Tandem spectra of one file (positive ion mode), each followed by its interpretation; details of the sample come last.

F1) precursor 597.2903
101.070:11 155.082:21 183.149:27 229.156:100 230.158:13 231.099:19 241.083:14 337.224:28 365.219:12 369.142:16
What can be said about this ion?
C26H41N6O10+; most likely C26H40N6O10 as [M+H]+. No structure assigned. Estimated probability 0.78. Retention time: 182 s.
Annotated peaks: m/z 101.070 C4H9N2O+; m/z 155.082 C7H11N2O2+; m/z 183.149 C10H19N2O+; m/z 229.156 C11H21N2O3+; m/z 369.142 C15H21N4O7+

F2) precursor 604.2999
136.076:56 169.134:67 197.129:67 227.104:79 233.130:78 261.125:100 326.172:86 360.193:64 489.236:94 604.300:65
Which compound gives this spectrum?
Likely beta-casochemotide-1, CC(C)C(NC(=O)C1CCCN1C(=O)C(N)Cc1ccc(O)cc1)C(=O)NC(CCC(=O)O)C(=O)N1CCCC1C(=O)O or a close isomer (C29H41N5O9, [M+H]+). Likely class: Polypeptides. Estimated probability 0.73. Retention time: 180 s.
Possible structures for C29H41N5O9 [M+H]+ (probability): beta-casochemotide-1, CC(C)C(NC(=O)C1CCCN1C(=O)C(N)Cc1ccc(O)cc1)C(=O)NC(CCC(=O)O)C(=O)N1CCCC1C(=O)O, p=73%; something else, p=27%
Annotated peaks: m/z 136.076 C8H10NO+; m/z 169.134 C9H17N2O+; m/z 197.129 C10H17N2O2+; m/z 227.104 C10H15N2O4+; m/z 233.130 C13H17N2O2+; m/z 489.236 C24H33N4O7+; m/z 604.300 precursor

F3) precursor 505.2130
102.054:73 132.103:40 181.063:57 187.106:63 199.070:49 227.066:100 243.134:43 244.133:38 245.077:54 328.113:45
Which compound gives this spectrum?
C20H33N4O11+; most likely C20H32N4O11 as [M+H]+. No structure assigned. A better scan would help confirm this. Estimated probability 0.91. Retention time: 119 s.
Annotated peaks: m/z 102.054 C4H8NO2+; m/z 132.103 C6H14NO2+; m/z 181.063 C8H9N2O3+; m/z 187.106 C8H15N2O3+; m/z 199.070 C8H11N2O4+; m/z 227.066 C9H11N2O5+; m/z 243.134 C11H19N2O4+; m/z 244.133 C15H18NO2+; m/z 245.077 C9H13N2O6+; m/z 328.113 C13H18N3O7+

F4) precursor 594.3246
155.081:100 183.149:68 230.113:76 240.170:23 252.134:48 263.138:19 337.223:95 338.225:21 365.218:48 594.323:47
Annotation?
Tentatively CCC(C)C(NC(=O)C1CCCN1C(=O)CNC(=O)C1CCCN1)C(=O)N1CCCC1C(=O)NC(CC(N)=O)C(=O)O or a related isomer (C27H43N7O8, [M+H]+). Estimated probability 0.67. Retention time: 175 s.
Possible structures for C27H43N7O8 [M+H]+ (probability): CCC(C)C(NC(=O)C1CCCN1C(=O)CNC(=O)C1CCCN1)C(=O)N1CCCC1C(=O)NC(CC(N)=O)C(=O)O, p=67%; CC(C)CC(NC(=O)C1CCCN1C(=O)CNC(=O)C1CCCN1)C(=O)N1CCCC1C(=O)NC(CC(N)=O)C(=O)O (in silico), p=4%; something else, p=29%
Annotated peaks: m/z 155.081 C7H11N2O2+; m/z 183.149 C10H19N2O+; m/z 240.170 C12H22N3O2+; m/z 252.134 C12H18N3O3+; m/z 263.138 C14H19N2O3+; m/z 594.323 precursor

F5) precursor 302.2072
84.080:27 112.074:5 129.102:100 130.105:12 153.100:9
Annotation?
C14H28N3O4+; most likely C14H27N3O4 as [M+H]+. No structure assigned. Likely class: Carboxylic acids and derivatives. Estimated probability 0.94. Retention time: 137 s.
Possible structures for C14H27N3O4 [M+H]+ (probability): CC(=O)NC(CCCCN)C(=O)NC(CC(C)C)C(=O)O (in silico), p=8%; CCC(C)C(NC(=O)C(CCCCN)NC(C)=O)C(=O)O (in silico), p=3%; something else, p=89%
Annotated peaks: m/z 84.080 C5H10N+; m/z 112.074 C6H10NO+; m/z 129.102 C6H13N2O+

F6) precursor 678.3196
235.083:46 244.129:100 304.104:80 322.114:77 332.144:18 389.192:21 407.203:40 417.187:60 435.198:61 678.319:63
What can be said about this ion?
Tentative composition C29H44N9O10+. Estimated probability 0.61. Retention time: 153 s.

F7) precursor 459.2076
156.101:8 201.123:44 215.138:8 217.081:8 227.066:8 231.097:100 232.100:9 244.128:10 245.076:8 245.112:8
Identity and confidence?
The ion is C19H31N4O9+. A better scan would help confirm this. Estimated probability 0.97. Retention time: 146 s.
Annotated peaks: m/z 156.101 C8H14NO2+; m/z 201.123 C9H17N2O3+; m/z 215.138 C10H19N2O3+; m/z 217.081 C8H13N2O5+; m/z 227.066 C9H11N2O5+; m/z 231.097 C9H15N2O5+; m/z 244.128 C10H18N3O4+; m/z 245.112 C10H17N2O5+

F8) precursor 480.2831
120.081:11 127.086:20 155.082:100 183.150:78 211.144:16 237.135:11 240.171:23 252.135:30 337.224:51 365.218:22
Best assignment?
Tentatively CCC(C)C(NC(=O)C1CCCN1C(=O)CNC(=O)C1CCCN1)C(=O)N1CCCC1C(=O)O or a related isomer (C23H37N5O6, [M+H]+). Likely class: Polypeptides. Estimated probability 0.54. Retention time: 190 s.
Possible structures for C23H37N5O6 [M+H]+ (probability): CCC(C)C(NC(=O)C1CCCN1C(=O)CNC(=O)C1CCCN1)C(=O)N1CCCC1C(=O)O, p=54%; CC(C)CC(NC(=O)C1CCCN1C(=O)CNC(=O)C1CCCN1)C(=O)N1CCCC1C(=O)O (in silico), p=3%; something else, p=43%
Annotated peaks: m/z 120.081 C8H10N+; m/z 127.086 C6H11N2O+; m/z 155.082 C7H11N2O2+; m/z 183.150 C10H19N2O+; m/z 211.144 C11H19N2O2+; m/z 240.171 C12H22N3O2+; m/z 252.135 C12H18N3O3+; m/z 365.218 C18H29N4O4+

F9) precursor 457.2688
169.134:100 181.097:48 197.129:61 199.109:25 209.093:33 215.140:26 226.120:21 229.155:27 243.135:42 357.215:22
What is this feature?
C21H37N4O7+; most likely C21H36N4O7 as [M+H]+. No structure assigned. A better scan would help confirm this. Estimated probability 0.87. Retention time: 189 s.
Annotated peaks: m/z 169.134 C9H17N2O+; m/z 181.097 C9H13N2O2+; m/z 197.129 C10H17N2O2+; m/z 199.109 C9H15N2O3+; m/z 209.093 C10H13N2O3+; m/z 215.140 C10H19N2O3+; m/z 226.120 C10H16N3O3+; m/z 229.155 C11H21N2O3+; m/z 243.135 C11H19N2O4+; m/z 357.215 C16H29N4O5+

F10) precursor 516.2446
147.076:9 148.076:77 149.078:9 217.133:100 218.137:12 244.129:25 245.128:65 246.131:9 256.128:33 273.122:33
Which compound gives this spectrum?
Tentative composition C25H34N5O7+. Estimated probability 0.51. Retention time: 159 s.
Annotated peaks: m/z 147.076 C5H11N2O3+; m/z 148.076 C9H10NO+; m/z 217.133 C13H17N2O+; m/z 244.129 C10H18N3O4+; m/z 245.128 C14H17N2O2+

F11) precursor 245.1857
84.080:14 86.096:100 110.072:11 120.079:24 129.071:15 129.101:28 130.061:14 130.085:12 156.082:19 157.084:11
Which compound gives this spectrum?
Tentative composition C12H25N2O3+. Likely class: Carboxylic acids and derivatives. Estimated probability 0.60. Retention time: 147 s.
Annotated peaks: m/z 84.080 C5H10N+; m/z 86.096 C5H12N+; m/z 120.079 C8H10N+; m/z 129.071 C10H9+; m/z 129.101 C6H13N2O+; m/z 130.085 C6H12NO2+; m/z 157.084 C8H13O3+

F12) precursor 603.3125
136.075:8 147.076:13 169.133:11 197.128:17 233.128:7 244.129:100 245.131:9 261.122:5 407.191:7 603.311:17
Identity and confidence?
Likely CC(C)C(N)C(=O)N1CCCC1C(=O)NC(Cc1ccc(O)cc1)C(=O)N1CCCC1C(=O)NC(CCC(N)=O)C(=O)O or a close isomer (C29H42N6O8, [M+H]+). Likely class: Polypeptides. Estimated probability 0.78. Retention time: 168 s.
Possible structures for C29H42N6O8 [M+H]+ (probability): CC(C)C(N)C(=O)N1CCCC1C(=O)NC(Cc1ccc(O)cc1)C(=O)N1CCCC1C(=O)NC(CCC(N)=O)C(=O)O, p=78%; something else, p=22%
Annotated peaks: m/z 136.075 C8H10NO+; m/z 147.076 C5H11N2O3+; m/z 169.133 C9H17N2O+; m/z 197.128 C10H17N2O2+; m/z 233.128 C13H17N2O2+; m/z 244.129 C10H18N3O4+; m/z 603.311 precursor

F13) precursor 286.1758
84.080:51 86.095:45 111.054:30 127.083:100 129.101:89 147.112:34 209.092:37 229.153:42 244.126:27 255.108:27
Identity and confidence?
C13H24N3O4+; most likely C13H23N3O4 as [M+H]+. No structure assigned. A better scan would help confirm this. Estimated probability 0.75. Retention time: 141 s.
Possible structures for C13H23N3O4 [M+H]+ (probability): CC(C)CC(N)C(=O)NCC(=O)N1CCCC1C(=O)O, p=9%; Gly-Leu-Pro, CC(C)CC(NC(=O)CN)C(=O)N1CCCC1C(=O)O, p=8%; Gly-Ile-Pro, CCC(C)C(NC(=O)CN)C(=O)N1CCCC1C(=O)O, p=7%; Ala-Val-Pro, CC(N)C(=O)NC(C(=O)N1CCCC1C(=O)O)C(C)C, p=6%; Ile-Gly-Pro, CCC(C)C(N)C(=O)NCC(=O)N1CCCC1C(=O)O, p=6%; something else, p=64%
Annotated peaks: m/z 84.080 C5H10N+; m/z 86.095 C5H12N+; m/z 111.054 C5H7N2O+; m/z 129.101 C6H13N2O+; m/z 147.112 C6H15N2O2+; m/z 209.092 C10H13N2O3+; m/z 229.153 C11H21N2O3+

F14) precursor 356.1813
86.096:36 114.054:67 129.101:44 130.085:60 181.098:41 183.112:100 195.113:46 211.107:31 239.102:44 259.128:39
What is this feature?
By mass alone: 86.096 C5H12N+. Possible markers: 86.096 (leucine or isoleucine immonium). Candidate ion formulas, none certain: C16H26N3O6+ 0.16. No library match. Retention time: 145 s.

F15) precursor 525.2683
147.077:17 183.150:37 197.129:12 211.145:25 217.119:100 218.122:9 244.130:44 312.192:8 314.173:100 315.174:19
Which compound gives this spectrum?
C23H37N6O8+; most likely C23H36N6O8 as [M+H]+. No structure assigned. Likely class: Polypeptides. A better scan would help confirm this. Estimated probability 0.82. Retention time: 181 s.
Annotated peaks: m/z 147.077 C5H11N2O3+; m/z 183.150 C10H19N2O+; m/z 197.129 C10H17N2O2+; m/z 211.145 C11H19N2O2+; m/z 244.130 C10H18N3O4+; m/z 312.192 C15H26N3O4+

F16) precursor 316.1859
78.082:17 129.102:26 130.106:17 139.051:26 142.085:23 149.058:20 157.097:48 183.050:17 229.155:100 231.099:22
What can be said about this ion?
C14H26N3O5+; most likely C14H25N3O5 as [M+H]+. No structure assigned. A better scan would help confirm this. Estimated probability 0.85. Retention time: 118 s.
Annotated peaks: m/z 129.102 C6H13N2O+; m/z 139.051 C6H7N2O2+; m/z 142.085 C7H12NO2+; m/z 149.058 C4H9N2O4+; m/z 157.097 C7H13N2O2+; m/z 229.155 C11H21N2O3+; m/z 231.099 C9H15N2O5+

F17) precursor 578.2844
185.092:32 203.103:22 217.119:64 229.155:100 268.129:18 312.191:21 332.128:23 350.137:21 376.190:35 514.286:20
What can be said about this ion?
C24H44N5O9S+; most likely C24H43N5O9S as [M+H]+. No structure assigned. Estimated probability 0.83. Retention time: 163 s.
Annotated peaks: m/z 185.092 C8H13N2O3+; m/z 203.103 C8H15N2O4+; m/z 217.119 C9H17N2O4+; m/z 229.155 C11H21N2O3+; m/z 268.129 C12H18N3O4+

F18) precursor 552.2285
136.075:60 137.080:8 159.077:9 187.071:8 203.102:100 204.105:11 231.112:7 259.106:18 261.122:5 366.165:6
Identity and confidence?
Tentatively CC(NC(=O)C(N)CC(=O)O)C(=O)NC(Cc1ccc(O)cc1)C(=O)N1CCCC1C(=O)NC(CO)C(=O)O or a related isomer (C24H33N5O10, [M+H]+). Likely class: Polypeptides. Estimated probability 0.53. Retention time: 138 s.
Possible structures for C24H33N5O10 [M+H]+ (probability): CC(NC(=O)C(N)CC(=O)O)C(=O)NC(Cc1ccc(O)cc1)C(=O)N1CCCC1C(=O)NC(CO)C(=O)O, p=53%; something else, p=47%
Annotated peaks: m/z 136.075 C8H10NO+; m/z 159.077 C6H11N2O3+; m/z 187.071 C7H11N2O4+; m/z 203.102 C8H15N2O4+

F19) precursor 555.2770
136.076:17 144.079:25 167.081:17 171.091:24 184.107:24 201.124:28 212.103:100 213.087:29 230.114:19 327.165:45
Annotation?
C24H39N6O9+; most likely C24H38N6O9 as [M+H]+. No structure assigned. Likely class: Polypeptides. Estimated probability 0.90. Retention time: 172 s.
Possible structures for C24H38N6O9 [M+H]+ (probability): CCC(C)C(NC(=O)C(N)CC(=O)O)C(=O)N1CCCC1C(=O)NC(CC(N)=O)C(=O)N1CCCC1C(=O)O (in silico), p=7%; CC(C)CC(NC(=O)C(N)CC(=O)O)C(=O)N1CCCC1C(=O)NC(CC(N)=O)C(=O)N1CCCC1C(=O)O (in silico), p=3%; something else, p=90%
Annotated peaks: m/z 136.076 C8H10NO+; m/z 144.079 C10H10N+; m/z 167.081 C8H11N2O2+; m/z 171.091 C11H11N2+; m/z 184.107 C8H14N3O2+; m/z 201.124 C9H17N2O3+; m/z 212.103 C9H14N3O3+; m/z 230.114 C9H16N3O4+

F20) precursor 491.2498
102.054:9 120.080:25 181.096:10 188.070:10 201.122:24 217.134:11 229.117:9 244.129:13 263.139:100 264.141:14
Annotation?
C24H35N4O7+; most likely C24H34N4O7 as [M+H]+. No structure assigned. Estimated probability 0.78. Retention time: 197 s.
Possible structures for C24H34N4O7 [M+H]+ (probability): CC(C)C(NC(=O)C(N)CCC(=O)O)C(=O)N1CCCC1C(=O)NC(Cc1ccccc1)C(=O)O (in silico), p=11%; CCC(C)C(NC(=O)C(N)CC(=O)O)C(=O)N1CCCC1C(=O)NC(Cc1ccccc1)C(=O)O, p=10%; something else, p=79%
Annotated peaks: m/z 102.054 C4H8NO2+; m/z 120.080 C8H10N+; m/z 181.096 C9H13N2O2+; m/z 188.070 C11H10NO2+; m/z 201.122 C9H17N2O3+; m/z 217.134 C13H17N2O+; m/z 244.129 C10H18N3O4+; m/z 263.139 C14H19N2O3+

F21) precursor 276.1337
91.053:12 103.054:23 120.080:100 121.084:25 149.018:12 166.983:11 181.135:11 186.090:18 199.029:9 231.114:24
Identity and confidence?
Tentative composition C14H18N3O3+. Likely class: Carboxylic acids and derivatives. Estimated probability 0.60. Retention time: 131 s.
Annotated peaks: m/z 91.053 C7H7+; m/z 103.054 C8H7+; m/z 120.080 C8H10N+; m/z 186.090 C12H12NO+; m/z 231.114 C13H15N2O2+

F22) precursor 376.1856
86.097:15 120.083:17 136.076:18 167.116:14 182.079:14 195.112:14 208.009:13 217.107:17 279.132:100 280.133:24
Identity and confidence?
Tentatively Pro-Tyr-Pro, O=C(NC(Cc1ccc(O)cc1)C(=O)N1CCCC1C(=O)O)C1CCCN1 or a related isomer (C19H25N3O5, [M+H]+). A better scan would help confirm this. Estimated probability 0.57. Retention time: 116 s.
Possible structures for C19H25N3O5 [M+H]+ (probability): Pro-Tyr-Pro, O=C(NC(Cc1ccc(O)cc1)C(=O)N1CCCC1C(=O)O)C1CCCN1, p=57%; Tyr-Pro-Pro, NC(Cc1ccc(O)cc1)C(=O)N1CCCC1C(=O)N1CCCC1C(=O)O, p=7%; something else, p=36%
Annotated peaks: m/z 86.097 C5H12N+; m/z 136.076 C8H10NO+; m/z 167.116 C9H15N2O+; m/z 182.079 C4H12N3O5+; m/z 195.112 C10H15N2O2+; m/z 217.107 C10H17O5+; m/z 279.132 C14H19N2O4+

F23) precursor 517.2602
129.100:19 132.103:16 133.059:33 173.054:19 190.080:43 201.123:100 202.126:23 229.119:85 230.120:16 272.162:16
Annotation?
C21H37N6O9+; most likely C21H36N6O9 as [M+H]+. No structure assigned. A better scan would help confirm this. Estimated probability 0.75. Retention time: 123 s.
Annotated peaks: m/z 132.103 C6H14NO2+; m/z 201.123 C9H17N2O3+

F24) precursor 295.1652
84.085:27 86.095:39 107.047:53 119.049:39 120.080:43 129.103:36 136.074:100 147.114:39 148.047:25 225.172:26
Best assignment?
Likely H-Tyr-Leu-OH, CC(C)CC(NC(=O)C(N)Cc1ccc(O)cc1)C(=O)O or a close isomer (C15H22N2O4, [M+H]+). Likely class: Carboxylic acids and derivatives. A better scan would help confirm this. Estimated probability 0.88. Retention time: 119 s.
Possible structures for C15H22N2O4 [M+H]+ (probability): H-Tyr-Leu-OH, CC(C)CC(NC(=O)C(N)Cc1ccc(O)cc1)C(=O)O, p=36%; H-Tyr-Ile-OH, CCC(C)C(NC(=O)C(N)Cc1ccc(O)cc1)C(=O)O, p=8%; something else, p=56%
Annotated peaks: m/z 86.095 C5H12N+; m/z 107.047 C2H7N2O3+; m/z 119.049 C8H7O+; m/z 120.080 C8H10N+; m/z 129.103 C6H13N2O+; m/z 147.114 C6H15N2O2+

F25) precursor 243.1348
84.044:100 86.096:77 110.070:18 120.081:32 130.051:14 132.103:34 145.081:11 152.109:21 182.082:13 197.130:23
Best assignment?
Tentative composition C11H19N2O4+. Likely class: Carboxylic acids and derivatives. Estimated probability 0.84. Retention time: 180 s.
Annotated peaks: m/z 84.044 C4H6NO+; m/z 86.096 C5H12N+; m/z 120.081 C8H10N+; m/z 130.051 C5H8NO3+; m/z 132.103 C6H14NO2+; m/z 152.109 C9H14NO+; m/z 182.082 C9H12NO3+; m/z 197.130 C10H17N2O2+

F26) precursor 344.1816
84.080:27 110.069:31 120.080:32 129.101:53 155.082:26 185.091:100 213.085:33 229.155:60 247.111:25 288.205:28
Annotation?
Tentative composition C15H26N3O6+. Estimated probability 0.62. Retention time: 147 s.
Possible structures for C15H25N3O6 [M+H]+ (probability): Asp-Pro-Ile, CCC(C)C(NC(=O)C1CCCN1C(=O)C(N)CC(=O)O)C(=O)O, p=26%; Asp-Pro-Leu, CC(C)CC(NC(=O)C1CCCN1C(=O)C(N)CC(=O)O)C(=O)O, p=9%; something else, p=65%
Annotated peaks: m/z 84.080 C5H10N+; m/z 120.080 C8H10N+; m/z 129.101 C6H13N2O+; m/z 155.082 C7H11N2O2+; m/z 185.091 C8H13N2O3+; m/z 213.085 C9H13N2O4+; m/z 229.155 C11H21N2O3+; m/z 247.111 C13H15N2O3+

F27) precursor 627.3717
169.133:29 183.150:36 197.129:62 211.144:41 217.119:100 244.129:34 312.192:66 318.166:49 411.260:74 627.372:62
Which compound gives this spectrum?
Tentatively CCC(C)C(NC(=O)C1CCCN1C(=O)C(N)C(C)C)C(=O)NC(C(=O)N1CCCC1C(=O)NC(C(=O)O)C(C)O)C(C)O or a related isomer (C29H50N6O9, [M+H]+). Likely class: Polypeptides. Estimated probability 0.52. Retention time: 173 s.
Possible structures for C29H50N6O9 [M+H]+ (probability): CCC(C)C(NC(=O)C1CCCN1C(=O)C(N)C(C)C)C(=O)NC(C(=O)N1CCCC1C(=O)NC(C(=O)O)C(C)O)C(C)O, p=38%; CC(C)CC(NC(=O)C1CCCN1C(=O)C(N)C(C)C)C(=O)NC(C(=O)N1CCCC1C(=O)NC(C(=O)O)C(C)O)C(C)O (in silico), p=4%; something else, p=58%
Annotated peaks: m/z 169.133 C9H17N2O+; m/z 183.150 C10H19N2O+; m/z 197.129 C10H17N2O2+; m/z 211.144 C11H19N2O2+; m/z 244.129 C10H18N3O4+; m/z 627.372 precursor

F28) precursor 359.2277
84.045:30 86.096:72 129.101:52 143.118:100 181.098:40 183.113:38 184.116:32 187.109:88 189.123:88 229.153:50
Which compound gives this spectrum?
C16H31N4O5+; most likely C16H30N4O5 as [M+H]+. No structure assigned. A better scan would help confirm this. Estimated probability 0.82. Retention time: 143 s.
Possible structures for C16H30N4O5 [M+H]+ (probability): Ile-Gln-Val, CCC(C)C(N)C(=O)NC(CCC(N)=O)C(=O)NC(C(=O)O)C(C)C, p=15%; Leu-Gln-Val, CC(C)CC(N)C(=O)NC(CCC(N)=O)C(=O)NC(C(=O)O)C(C)C, p=7%; something else, p=78%
Annotated peaks: m/z 84.045 C4H6NO+; m/z 86.096 C5H12N+; m/z 129.101 C6H13N2O+; m/z 143.118 C7H15N2O+; m/z 181.098 C9H13N2O2+; m/z 183.113 C9H15N2O2+; m/z 187.109 C8H15N2O3+; m/z 189.123 C8H17N2O3+; m/z 229.153 C11H21N2O3+

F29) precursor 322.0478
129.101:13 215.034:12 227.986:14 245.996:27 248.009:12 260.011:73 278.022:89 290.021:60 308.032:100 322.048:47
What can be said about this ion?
Precursor loses CH4O to 290.021. No formula scored well. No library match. Retention time: 144 s.

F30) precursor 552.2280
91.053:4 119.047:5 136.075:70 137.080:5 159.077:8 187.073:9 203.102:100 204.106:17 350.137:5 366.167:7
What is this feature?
Tentatively CC(NC(=O)C(N)CC(=O)O)C(=O)NC(Cc1ccc(O)cc1)C(=O)N1CCCC1C(=O)NC(CO)C(=O)O or a related isomer (C24H33N5O10, [M+H]+). Likely class: Polypeptides. Estimated probability 0.53. Retention time: 115 s.
Possible structures for C24H33N5O10 [M+H]+ (probability): CC(NC(=O)C(N)CC(=O)O)C(=O)NC(Cc1ccc(O)cc1)C(=O)N1CCCC1C(=O)NC(CO)C(=O)O, p=53%; something else, p=47%
Annotated peaks: m/z 91.053 C7H7+; m/z 119.047 C3H7N2O3+; m/z 136.075 C8H10NO+; m/z 159.077 C6H11N2O3+; m/z 187.073 C7H11N2O4+; m/z 203.102 C8H15N2O4+

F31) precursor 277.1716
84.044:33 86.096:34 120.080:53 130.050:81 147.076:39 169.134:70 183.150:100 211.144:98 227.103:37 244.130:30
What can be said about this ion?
By mass alone: 86.096 C5H12N+. Possible markers: 86.096 (leucine or isoleucine immonium). No formula scored well. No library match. Retention time: 178 s.

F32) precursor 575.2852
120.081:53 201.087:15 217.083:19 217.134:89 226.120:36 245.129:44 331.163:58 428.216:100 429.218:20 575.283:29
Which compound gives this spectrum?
Likely NC(=O)CCC(NC(=O)C1CCCN1C(=O)C1CCCN1C(=O)C(N)Cc1ccccc1)C(=O)NC(CO)C(=O)O or a close isomer (C27H38N6O8, [M+H]+). Likely class: Polypeptides. Estimated probability 0.75. Retention time: 184 s.
Possible structures for C27H38N6O8 [M+H]+ (probability): NC(=O)CCC(NC(=O)C1CCCN1C(=O)C1CCCN1C(=O)C(N)Cc1ccccc1)C(=O)NC(CO)C(=O)O, p=75%; something else, p=25%
Annotated peaks: m/z 120.081 C8H10N+; m/z 217.134 C13H17N2O+; m/z 226.120 C10H16N3O3+; m/z 245.129 C14H17N2O2+; m/z 575.283 precursor

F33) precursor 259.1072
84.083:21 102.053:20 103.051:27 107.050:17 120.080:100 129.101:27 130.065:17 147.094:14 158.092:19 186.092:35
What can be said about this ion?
Precursor loses C5H7NO3 to 130.065. Candidate ion formulas, none certain: C14H15N2O3+ 0.78. The first would be C14H14N2O3 as [M+H]+. If C14H15N2O3+: peaks explained: 186.092 C12H12NO+, 147.094 C9H11N2+, 130.065 C9H8N+, 120.080 C8H10N+, 107.050 C7H7O+, 103.051 C3H7N2O2+, 102.053 C4H8NO2+, 84.083 C5H10N+. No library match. Retention time: 136 s.

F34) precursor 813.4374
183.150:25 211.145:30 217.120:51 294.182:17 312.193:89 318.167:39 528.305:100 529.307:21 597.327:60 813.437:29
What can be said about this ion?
C36H61N8O13+; most likely C36H60N8O13 as [M+H]+. No structure assigned. Estimated probability 0.81. Retention time: 190 s.
Annotated peaks: m/z 183.150 C10H19N2O+; m/z 211.145 C11H19N2O2+; m/z 813.437 precursor

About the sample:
Source given for the study: environmental samples
Acquired on: maXis
Preparation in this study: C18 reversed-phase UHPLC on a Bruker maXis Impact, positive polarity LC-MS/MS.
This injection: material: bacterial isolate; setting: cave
Dataset: Cave Bacteria Metabolic Profiling
Tags: Cave Bacteria
